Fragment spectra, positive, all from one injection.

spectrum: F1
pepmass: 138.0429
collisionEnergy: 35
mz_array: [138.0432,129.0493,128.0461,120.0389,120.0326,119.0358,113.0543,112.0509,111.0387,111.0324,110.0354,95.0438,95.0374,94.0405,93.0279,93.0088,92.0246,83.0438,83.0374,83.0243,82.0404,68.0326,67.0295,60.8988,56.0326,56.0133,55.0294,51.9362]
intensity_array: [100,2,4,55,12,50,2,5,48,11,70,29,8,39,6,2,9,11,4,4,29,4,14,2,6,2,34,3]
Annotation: No annotation. The spectrum may be mixed. RT 158 s.

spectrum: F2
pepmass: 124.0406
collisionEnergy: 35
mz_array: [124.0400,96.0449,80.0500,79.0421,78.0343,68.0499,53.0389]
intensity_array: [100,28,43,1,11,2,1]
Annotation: Losses from the precursor: CO to 96.0449, CO2 to 80.0500, CH2O2 to 78.0343. RT 158 s.

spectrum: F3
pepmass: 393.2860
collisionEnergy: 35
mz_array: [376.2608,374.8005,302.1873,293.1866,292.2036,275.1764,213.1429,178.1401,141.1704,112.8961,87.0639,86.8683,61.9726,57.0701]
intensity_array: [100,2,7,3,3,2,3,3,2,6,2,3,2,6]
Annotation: Losses from the precursor: NH3 to 376.2608. [M+NH4]+ of C21H33N3O3; a weak lead is CC(C)(C)C(=O)Nc1cc(NC(=O)C(C)(C)C)cc(NC(=O)C(C)(C)C)c1 or something close to it. Likely class: Benzene and substituted derivatives. Estimated probability 0.51. RT 155 s.
Possible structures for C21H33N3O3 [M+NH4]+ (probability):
  0.36 CC(C)(C)C(=O)Nc1cc(NC(=O)C(C)(C)C)cc(NC(=O)C(C)(C)C)c1
  0.64 not listed

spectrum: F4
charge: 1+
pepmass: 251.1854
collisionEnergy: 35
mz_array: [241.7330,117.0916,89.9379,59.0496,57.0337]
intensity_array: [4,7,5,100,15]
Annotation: Tentatively Tetrapropylene glycol, CC(O)COC(C)COC(C)COC(C)CO (C12H26O5, [M+H]+). Likely class: Organooxygen compounds. Estimated probability 0.53. RT 159 s.
Possible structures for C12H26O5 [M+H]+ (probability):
  0.53 Tetrapropylene glycol, CC(O)COC(C)COC(C)COC(C)CO
  0.06 CC(O)COC(C)COCC(C)OCC(C)O
  0.05 1-[2-[2-(2-hydroxypropoxy)propoxy]propoxy]propan-2-ol, CC(O)COCC(C)OCC(C)OCC(C)O
  0.05 CC(O)COCC(C)OC(C)COCC(C)O
  0.05 3-[3-[3-(3-hydroxypropoxy)propoxy]propoxy]propan-1-ol, OCCCOCCCOCCCOCCCO
  0.26 not listed

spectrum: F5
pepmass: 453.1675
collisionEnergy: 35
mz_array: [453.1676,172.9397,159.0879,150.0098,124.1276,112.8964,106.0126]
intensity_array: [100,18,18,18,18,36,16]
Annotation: Ion formula probably C24H30KO6+. This ion alone may not settle the call. RT 158 s.

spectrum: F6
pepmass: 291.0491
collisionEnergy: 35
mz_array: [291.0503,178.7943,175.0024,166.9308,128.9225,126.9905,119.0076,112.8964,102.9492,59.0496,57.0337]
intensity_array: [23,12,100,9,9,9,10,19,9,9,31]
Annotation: Tentative formulas, best first: C8H12N4O6P+ (52% of fragment height). RT 159 s.

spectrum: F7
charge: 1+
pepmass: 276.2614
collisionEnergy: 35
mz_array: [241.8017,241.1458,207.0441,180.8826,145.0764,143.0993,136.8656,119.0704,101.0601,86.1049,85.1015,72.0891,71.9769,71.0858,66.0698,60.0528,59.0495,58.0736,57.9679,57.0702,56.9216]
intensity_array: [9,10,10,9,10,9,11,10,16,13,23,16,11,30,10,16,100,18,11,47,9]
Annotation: Likely formula C16H34O3 ([M+H]+, ion C16H35O3+). What was isolated is the M+1 isotope of that ion. Estimated probability 0.92. RT 156 s.

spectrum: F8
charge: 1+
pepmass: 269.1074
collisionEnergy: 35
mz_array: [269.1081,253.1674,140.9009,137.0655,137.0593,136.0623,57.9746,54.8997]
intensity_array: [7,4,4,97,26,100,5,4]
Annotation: Losses from the precursor: C5H8O4 to 137.0655. Likely Adenosine, Nc1ncnc2c1ncn2C1OC(CO)C(O)C1O (C10H13N5O4, [M+H]+). What was isolated is the M+1 isotope of that ion. Estimated probability 0.73. RT 159 s.

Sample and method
Species: Vibrio cholerae
MS platform: Thermo Fusion Orbitrap
Study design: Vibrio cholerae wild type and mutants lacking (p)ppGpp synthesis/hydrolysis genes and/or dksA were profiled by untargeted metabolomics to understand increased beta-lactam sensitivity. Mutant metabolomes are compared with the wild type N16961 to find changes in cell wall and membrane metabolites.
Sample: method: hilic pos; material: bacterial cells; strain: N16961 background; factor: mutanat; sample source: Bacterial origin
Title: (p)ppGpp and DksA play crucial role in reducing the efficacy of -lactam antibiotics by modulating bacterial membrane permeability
